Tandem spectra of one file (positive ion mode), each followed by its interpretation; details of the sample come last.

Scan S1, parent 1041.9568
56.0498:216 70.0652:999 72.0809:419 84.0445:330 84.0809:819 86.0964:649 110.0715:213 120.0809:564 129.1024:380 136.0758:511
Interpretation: Fragments with one fitting formula: 136.0758 C8H10NO+, 129.1024 C6H13N2O+, 120.0809 C8H10N+, 110.0715 C5H8N3+, 86.0964 C5H12N+, 84.0809 C5H10N+, 84.0445 C4H6NO+, 72.0809 C4H10N+, 70.0652 C4H8N+, 56.0498 C3H6N+. Commonly read as 136.0758 (tyrosine immonium), 120.0809 (phenylalanine immonium), 110.0715 (histidine immonium), though other structures fit. Eluted at 5.4 min.

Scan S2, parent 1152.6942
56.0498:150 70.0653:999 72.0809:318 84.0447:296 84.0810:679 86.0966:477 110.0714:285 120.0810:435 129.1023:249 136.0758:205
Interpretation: Fragments with one fitting formula: 136.0758 C8H10NO+, 129.1023 C6H13N2O+, 120.0810 C8H10N+, 110.0714 C5H8N3+, 86.0966 C5H12N+, 84.0810 C5H10N+, 84.0447 C4H6NO+, 72.0809 C4H10N+, 70.0653 C4H8N+, 56.0498 C3H6N+. Commonly read as 136.0758 (tyrosine immonium), 120.0810 (phenylalanine immonium), 110.0714 (histidine immonium), though other structures fit. Eluted at 5.4 min.

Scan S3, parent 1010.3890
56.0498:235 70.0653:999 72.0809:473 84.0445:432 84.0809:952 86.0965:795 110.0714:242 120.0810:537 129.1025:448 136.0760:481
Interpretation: Fragments with one fitting formula: 136.0760 C8H10NO+, 129.1025 C6H13N2O+, 120.0810 C8H10N+, 110.0714 C5H8N3+, 86.0965 C5H12N+, 84.0809 C5H10N+, 84.0445 C4H6NO+, 72.0809 C4H10N+, 70.0653 C4H8N+, 56.0498 C3H6N+. Commonly read as 136.0760 (tyrosine immonium), 120.0810 (phenylalanine immonium), 110.0714 (histidine immonium), though other structures fit. Eluted at 5.4 min.

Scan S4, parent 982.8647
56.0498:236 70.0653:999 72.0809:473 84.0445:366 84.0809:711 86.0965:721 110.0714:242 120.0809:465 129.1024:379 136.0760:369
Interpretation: Fragments with one fitting formula: 136.0760 C8H10NO+, 129.1024 C6H13N2O+, 120.0809 C8H10N+, 110.0714 C5H8N3+, 86.0965 C5H12N+, 84.0809 C5H10N+, 84.0445 C4H6NO+, 72.0809 C4H10N+, 70.0653 C4H8N+, 56.0498 C3H6N+. Commonly read as 136.0760 (tyrosine immonium), 120.0809 (phenylalanine immonium), 110.0714 (histidine immonium), though other structures fit. Eluted at 5.5 min.

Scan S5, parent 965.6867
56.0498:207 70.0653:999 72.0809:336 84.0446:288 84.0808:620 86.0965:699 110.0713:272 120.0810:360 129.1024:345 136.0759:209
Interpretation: Fragments with one fitting formula: 136.0759 C8H10NO+, 129.1024 C6H13N2O+, 120.0810 C8H10N+, 110.0713 C5H8N3+, 86.0965 C5H12N+, 84.0808 C5H10N+, 84.0446 C4H6NO+, 72.0809 C4H10N+, 70.0653 C4H8N+, 56.0498 C3H6N+. Commonly read as 136.0759 (tyrosine immonium), 120.0810 (phenylalanine immonium), 110.0713 (histidine immonium), though other structures fit. Eluted at 5.5 min.

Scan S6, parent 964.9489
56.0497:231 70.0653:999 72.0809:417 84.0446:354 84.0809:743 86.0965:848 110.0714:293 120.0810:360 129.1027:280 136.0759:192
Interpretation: Fragments with one fitting formula: 136.0759 C8H10NO+, 129.1027 C6H13N2O+, 120.0810 C8H10N+, 110.0714 C5H8N3+, 86.0965 C5H12N+, 84.0809 C5H10N+, 84.0446 C4H6NO+, 72.0809 C4H10N+, 70.0653 C4H8N+, 56.0497 C3H6N+. Commonly read as 136.0759 (tyrosine immonium), 120.0810 (phenylalanine immonium), 110.0714 (histidine immonium), though other structures fit. Eluted at 5.5 min.

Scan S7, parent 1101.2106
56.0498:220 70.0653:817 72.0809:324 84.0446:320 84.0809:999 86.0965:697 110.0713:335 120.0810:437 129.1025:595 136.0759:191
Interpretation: Fragments with one fitting formula: 136.0759 C8H10NO+, 129.1025 C6H13N2O+, 120.0810 C8H10N+, 110.0713 C5H8N3+, 86.0965 C5H12N+, 84.0809 C5H10N+, 84.0446 C4H6NO+, 72.0809 C4H10N+, 70.0653 C4H8N+, 56.0498 C3H6N+. Commonly read as 136.0759 (tyrosine immonium), 120.0810 (phenylalanine immonium), 110.0713 (histidine immonium), though other structures fit. Eluted at 5.5 min.

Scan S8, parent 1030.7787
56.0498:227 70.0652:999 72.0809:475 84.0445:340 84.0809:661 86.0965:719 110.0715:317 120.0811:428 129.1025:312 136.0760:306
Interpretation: Fragments with one fitting formula: 136.0760 C8H10NO+, 129.1025 C6H13N2O+, 120.0811 C8H10N+, 110.0715 C5H8N3+, 86.0965 C5H12N+, 84.0809 C5H10N+, 84.0445 C4H6NO+, 72.0809 C4H10N+, 70.0652 C4H8N+, 56.0498 C3H6N+. Commonly read as 136.0760 (tyrosine immonium), 120.0811 (phenylalanine immonium), 110.0715 (histidine immonium), though other structures fit. Eluted at 5.5 min.

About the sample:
Species: Mus musculus
Acquired on: Q Exactive
Method: Q Exactive
Material: feces
Strain: C57BL/6J
Study: Hyperglycemic Gut Antibiotic Resilience
